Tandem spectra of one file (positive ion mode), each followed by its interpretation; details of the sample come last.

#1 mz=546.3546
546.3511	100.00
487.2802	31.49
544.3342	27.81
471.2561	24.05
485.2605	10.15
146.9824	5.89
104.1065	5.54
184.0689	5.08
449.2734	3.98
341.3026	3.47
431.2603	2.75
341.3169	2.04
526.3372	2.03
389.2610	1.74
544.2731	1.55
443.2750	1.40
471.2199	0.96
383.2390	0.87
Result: Likely the lipid PC O-18:0 (C26H54NO7P, [M+Na]+). Retention 3.2 min.

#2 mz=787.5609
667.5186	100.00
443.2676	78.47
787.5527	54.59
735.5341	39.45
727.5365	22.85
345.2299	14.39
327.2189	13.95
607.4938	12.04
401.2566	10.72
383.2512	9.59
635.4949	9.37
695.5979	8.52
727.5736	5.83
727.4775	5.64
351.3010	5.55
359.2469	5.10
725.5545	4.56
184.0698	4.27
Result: Mass differences fit C2H4O2 to 727.5365, C6H12O6 to 607.4938. Retention 3.2 min.

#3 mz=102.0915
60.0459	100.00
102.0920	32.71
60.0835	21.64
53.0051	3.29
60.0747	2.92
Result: Best ion formula, uncertain: C5H12NO+. Retention 3.3 min.

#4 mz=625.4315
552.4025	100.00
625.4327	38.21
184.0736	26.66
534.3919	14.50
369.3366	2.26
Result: Candidate ion formulas, none certain: C35H61O9+ (95% of fragment height). Retention 3.3 min.

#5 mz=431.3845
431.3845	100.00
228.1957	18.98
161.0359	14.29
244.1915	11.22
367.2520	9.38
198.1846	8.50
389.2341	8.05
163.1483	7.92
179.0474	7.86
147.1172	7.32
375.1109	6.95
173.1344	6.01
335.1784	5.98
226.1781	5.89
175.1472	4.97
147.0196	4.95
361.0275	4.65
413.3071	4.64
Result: By mass alone: 163.1483 C12H19+, 147.1172 C11H15+. Retention 3.4 min.

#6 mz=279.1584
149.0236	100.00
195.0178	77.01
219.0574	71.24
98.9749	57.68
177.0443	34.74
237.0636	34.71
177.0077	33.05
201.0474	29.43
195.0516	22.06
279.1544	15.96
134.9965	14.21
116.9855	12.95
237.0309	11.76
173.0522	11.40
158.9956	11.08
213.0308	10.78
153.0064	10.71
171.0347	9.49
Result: Ion formula C16H23O4+; adduct and structure open. May be an in-source fragment. Some main peaks are unassigned, so the spectrum may be mixed. Retention 3.4 min.

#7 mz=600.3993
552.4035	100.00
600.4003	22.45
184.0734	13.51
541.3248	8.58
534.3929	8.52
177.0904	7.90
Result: Likely the lipid LPC 22:1 (C30H60NO7P, [M+Na]+). This scan alone may not settle the call. (p = 0.70). Retention 3.5 min.
Peak assignments: m/z 177.0904 C11H13O2+ | m/z 541.3248 C27H51NaO7P+ loss of C3H9N | m/z 552.4035 C28H59NO7P+ loss of C2HNa | m/z 600.4003 C30H60NNaO7P+ precursor

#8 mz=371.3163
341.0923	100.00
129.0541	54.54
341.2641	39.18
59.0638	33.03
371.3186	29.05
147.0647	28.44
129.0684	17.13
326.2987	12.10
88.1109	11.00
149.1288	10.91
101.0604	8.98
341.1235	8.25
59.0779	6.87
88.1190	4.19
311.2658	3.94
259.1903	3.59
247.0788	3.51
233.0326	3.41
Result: Ion formula C22H43O4+; adduct and structure open. This scan alone may not settle the call. Some main peaks are unassigned, so the spectrum may be mixed. Retention 3.5 min.

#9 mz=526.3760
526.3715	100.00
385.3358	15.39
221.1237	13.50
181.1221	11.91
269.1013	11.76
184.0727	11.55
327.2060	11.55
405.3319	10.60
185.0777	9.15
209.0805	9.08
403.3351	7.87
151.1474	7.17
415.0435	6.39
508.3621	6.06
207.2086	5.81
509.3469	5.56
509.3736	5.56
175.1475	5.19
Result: Mass differences fit NH3 to 509.3469, H2O to 508.3621. Retention 3.5 min.

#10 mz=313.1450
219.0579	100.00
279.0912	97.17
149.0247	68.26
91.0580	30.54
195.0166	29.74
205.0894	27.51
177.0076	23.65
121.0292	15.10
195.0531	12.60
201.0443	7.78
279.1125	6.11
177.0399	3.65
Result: Best ion formula, uncertain: C19H21O4+. Some main peaks are unassigned, so the spectrum may be mixed. Retention 3.6 min.

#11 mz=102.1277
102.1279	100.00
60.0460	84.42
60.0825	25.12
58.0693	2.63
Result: Best ion formula, uncertain: C6H16N+. Retention 3.6 min.

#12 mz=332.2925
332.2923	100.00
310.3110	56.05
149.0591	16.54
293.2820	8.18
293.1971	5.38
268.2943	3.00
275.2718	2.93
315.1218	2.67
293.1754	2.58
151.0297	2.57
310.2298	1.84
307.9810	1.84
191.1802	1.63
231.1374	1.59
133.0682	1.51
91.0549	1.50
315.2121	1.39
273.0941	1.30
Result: Best ion formula, uncertain: C20H39NNaO+. Retention 3.7 min.

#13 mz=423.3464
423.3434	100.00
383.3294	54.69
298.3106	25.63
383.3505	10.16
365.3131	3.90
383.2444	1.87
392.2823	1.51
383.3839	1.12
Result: Best ion formula, uncertain: C24H48NaO4+. This scan alone may not settle the call. Retention 3.7 min.

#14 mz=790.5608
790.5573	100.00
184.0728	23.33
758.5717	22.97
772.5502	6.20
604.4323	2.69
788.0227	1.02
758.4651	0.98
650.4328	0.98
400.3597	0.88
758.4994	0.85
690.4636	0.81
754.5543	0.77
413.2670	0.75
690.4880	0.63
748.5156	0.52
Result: Best ion formula, uncertain: C42H81NO10P+. (p = 0.80). Retention 3.7 min.
Peak assignments: m/z 184.0728 C5H15NO4P+ | m/z 604.4323 C32H63NO7P+ loss of C10H18O3 | m/z 772.5502 C42H79NO9P+ loss of H2O | m/z 790.5573 C42H81NO10P+ precursor

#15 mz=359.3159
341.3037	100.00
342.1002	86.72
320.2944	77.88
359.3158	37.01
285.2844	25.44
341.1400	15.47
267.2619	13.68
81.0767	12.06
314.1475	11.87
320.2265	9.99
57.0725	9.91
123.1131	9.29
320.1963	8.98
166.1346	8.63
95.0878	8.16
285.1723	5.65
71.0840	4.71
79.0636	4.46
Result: Best ion formula, uncertain: C21H43O4+. Retention 3.7 min.

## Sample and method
Organism or sample type: Mus musculus
Preparation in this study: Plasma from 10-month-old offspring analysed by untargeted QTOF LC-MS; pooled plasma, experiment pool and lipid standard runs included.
Run details: time: 10 months; treatment: maternal Mediterranean high-fat diet, no BPA; material: plasma
Study: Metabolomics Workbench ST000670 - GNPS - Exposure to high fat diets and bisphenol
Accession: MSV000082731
